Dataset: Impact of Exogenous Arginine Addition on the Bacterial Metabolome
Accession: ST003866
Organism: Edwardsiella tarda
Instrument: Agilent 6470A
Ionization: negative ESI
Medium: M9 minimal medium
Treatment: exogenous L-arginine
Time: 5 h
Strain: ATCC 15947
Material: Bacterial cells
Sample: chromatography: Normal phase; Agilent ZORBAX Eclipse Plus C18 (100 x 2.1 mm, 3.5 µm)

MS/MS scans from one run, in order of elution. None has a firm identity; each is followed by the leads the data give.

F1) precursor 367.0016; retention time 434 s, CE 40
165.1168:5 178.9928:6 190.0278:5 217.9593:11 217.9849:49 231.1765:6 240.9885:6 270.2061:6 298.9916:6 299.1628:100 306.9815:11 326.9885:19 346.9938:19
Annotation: Not annotated. The spectrum may be mixed.

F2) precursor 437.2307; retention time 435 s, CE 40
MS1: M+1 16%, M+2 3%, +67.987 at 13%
78.9578:11[O3P-] 80.9636:4 110.9837:8[CH4O4P-] 155.1067:4[C9H15O2-] 157.0860:4[C8H13O3-] 164.9263:5 167.0110:9 218.1212:17 251.2012:13[C16H27O2-] 269.2121:100[C16H29O3-] 376.9835:6 396.9920:5 416.9797:5 437.2300:56[precursor]
Annotation: Best ion formula, uncertain: C20H38O8P-.

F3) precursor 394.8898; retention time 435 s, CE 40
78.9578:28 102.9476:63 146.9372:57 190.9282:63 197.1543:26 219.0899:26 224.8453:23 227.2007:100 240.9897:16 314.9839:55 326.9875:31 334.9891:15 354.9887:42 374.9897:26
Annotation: Reads as inorganic or metal-containing ion. The spectrum may be mixed.
